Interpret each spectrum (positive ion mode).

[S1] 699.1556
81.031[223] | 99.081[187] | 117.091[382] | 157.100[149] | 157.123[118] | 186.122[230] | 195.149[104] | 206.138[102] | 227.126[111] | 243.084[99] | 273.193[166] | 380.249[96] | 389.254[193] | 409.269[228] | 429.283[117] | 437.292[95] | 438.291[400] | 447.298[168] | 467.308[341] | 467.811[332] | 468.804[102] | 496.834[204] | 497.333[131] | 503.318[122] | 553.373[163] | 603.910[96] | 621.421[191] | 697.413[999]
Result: Fragments with one fitting formula: 157.123 C9H17O2+, 117.091 C6H13O2+, 99.081 C6H11O+. Formula: undetermined. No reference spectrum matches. RT 550 s.

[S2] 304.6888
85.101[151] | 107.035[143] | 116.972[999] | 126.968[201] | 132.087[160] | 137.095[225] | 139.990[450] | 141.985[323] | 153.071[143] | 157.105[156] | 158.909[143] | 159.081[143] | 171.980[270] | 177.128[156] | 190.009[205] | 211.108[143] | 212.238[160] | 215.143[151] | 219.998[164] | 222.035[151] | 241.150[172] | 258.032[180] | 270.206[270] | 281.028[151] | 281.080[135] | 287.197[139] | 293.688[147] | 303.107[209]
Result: Fragments with one fitting formula: 85.101 C6H13+. Formula: undetermined. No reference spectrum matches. RT 496 s.

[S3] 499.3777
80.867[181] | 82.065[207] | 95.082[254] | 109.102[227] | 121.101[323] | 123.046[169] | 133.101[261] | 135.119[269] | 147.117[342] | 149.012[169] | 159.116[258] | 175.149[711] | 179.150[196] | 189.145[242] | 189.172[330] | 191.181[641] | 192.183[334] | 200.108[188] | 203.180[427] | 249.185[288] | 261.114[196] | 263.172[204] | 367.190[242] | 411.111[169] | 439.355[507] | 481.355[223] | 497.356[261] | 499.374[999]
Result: Losses from the precursor: C2H4O2 to 439.355. Fragments with one fitting formula: 147.117 C11H15+, 133.101 C10H13+, 121.101 C9H13+, 82.065 C5H8N+. Formula: undetermined. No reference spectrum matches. RT 425 s.

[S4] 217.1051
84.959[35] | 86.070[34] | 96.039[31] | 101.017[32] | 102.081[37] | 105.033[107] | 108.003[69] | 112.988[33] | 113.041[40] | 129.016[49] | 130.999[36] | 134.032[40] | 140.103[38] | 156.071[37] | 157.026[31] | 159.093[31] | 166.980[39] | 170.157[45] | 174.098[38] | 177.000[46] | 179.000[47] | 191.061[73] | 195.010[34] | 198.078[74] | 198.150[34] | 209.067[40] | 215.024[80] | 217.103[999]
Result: Losses from the precursor: HNCO to 174.098. Formula: undetermined. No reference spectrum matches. RT 149 s.

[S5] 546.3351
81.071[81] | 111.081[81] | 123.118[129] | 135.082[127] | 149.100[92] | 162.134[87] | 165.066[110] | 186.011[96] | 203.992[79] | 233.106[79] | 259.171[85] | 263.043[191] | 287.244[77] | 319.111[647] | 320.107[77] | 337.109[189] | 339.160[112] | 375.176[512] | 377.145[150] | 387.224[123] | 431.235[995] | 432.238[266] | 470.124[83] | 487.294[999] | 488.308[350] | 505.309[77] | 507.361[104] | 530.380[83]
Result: Formula: undetermined. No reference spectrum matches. RT 404 s.

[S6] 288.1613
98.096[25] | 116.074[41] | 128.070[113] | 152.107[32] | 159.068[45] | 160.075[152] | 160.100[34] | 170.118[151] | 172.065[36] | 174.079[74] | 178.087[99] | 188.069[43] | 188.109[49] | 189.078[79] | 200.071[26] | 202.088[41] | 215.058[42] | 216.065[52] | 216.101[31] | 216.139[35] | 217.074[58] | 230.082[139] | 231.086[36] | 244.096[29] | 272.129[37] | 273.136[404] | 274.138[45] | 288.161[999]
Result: Fragments with one fitting formula: 170.118 C9H16NO2+, 152.107 C9H14NO+, 98.096 C6H12N+. Formula: undetermined. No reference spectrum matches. RT 179 s.

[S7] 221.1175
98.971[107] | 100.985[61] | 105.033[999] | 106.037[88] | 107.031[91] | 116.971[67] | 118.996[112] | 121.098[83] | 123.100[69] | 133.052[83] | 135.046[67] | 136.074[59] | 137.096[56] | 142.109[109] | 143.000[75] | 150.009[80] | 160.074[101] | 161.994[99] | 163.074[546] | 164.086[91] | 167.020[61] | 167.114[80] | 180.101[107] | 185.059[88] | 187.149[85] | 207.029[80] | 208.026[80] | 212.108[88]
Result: Tentative composition C13H17O3+. RT 268 s.

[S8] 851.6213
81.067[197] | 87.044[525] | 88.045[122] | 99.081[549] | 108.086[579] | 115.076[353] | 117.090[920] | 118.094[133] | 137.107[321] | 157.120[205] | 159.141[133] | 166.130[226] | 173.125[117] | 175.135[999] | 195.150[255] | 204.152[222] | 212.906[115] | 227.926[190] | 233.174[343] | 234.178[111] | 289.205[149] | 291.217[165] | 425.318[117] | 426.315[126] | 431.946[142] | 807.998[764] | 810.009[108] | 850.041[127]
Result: Fragments with one fitting formula: 137.107 C8H13N2+, 115.076 C6H11O2+, 87.044 C4H7O2+. Formula: undetermined. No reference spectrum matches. RT 540 s.

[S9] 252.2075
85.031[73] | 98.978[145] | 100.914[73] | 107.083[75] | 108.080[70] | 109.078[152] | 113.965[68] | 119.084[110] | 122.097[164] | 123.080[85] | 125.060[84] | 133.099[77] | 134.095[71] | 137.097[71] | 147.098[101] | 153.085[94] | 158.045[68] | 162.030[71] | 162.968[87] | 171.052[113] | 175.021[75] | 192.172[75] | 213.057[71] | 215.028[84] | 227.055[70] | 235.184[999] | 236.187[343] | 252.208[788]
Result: Fragments with one fitting formula: 123.080 C8H11O+, 122.097 C8H12N+. Formula: undetermined. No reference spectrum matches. RT 238 s.

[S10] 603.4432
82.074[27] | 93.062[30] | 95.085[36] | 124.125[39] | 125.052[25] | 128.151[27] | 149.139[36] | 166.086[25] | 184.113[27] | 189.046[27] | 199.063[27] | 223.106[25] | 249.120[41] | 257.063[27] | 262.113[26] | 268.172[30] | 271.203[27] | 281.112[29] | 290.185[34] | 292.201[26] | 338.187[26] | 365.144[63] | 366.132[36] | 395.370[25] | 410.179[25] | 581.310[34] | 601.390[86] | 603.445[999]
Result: Fragments with one fitting formula: 166.086 C9H12NO2+, 149.139 C5H17N4O+. Formula: undetermined. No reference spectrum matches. RT 394 s.

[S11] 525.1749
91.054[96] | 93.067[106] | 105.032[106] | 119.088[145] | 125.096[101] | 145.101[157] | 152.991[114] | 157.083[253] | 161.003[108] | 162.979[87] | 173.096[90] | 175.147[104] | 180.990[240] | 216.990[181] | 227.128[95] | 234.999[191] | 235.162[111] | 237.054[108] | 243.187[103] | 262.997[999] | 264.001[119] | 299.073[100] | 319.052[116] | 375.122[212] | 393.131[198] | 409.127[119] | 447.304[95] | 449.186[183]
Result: Losses from the precursor: C5H8O4 to 393.131. Fragments with one fitting formula: 145.101 C11H13+, 125.096 C8H13O+, 91.054 C7H7+. Formula: undetermined. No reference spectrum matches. RT 292 s.

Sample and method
Source: Homo sapiens
Acquired on: maXis
Recent antibiotic use: <1 week
Material: stool
Extract: ethanol extraction
Data set: CMI - UVA Fecal Metabolomics 10.11.2018
Repository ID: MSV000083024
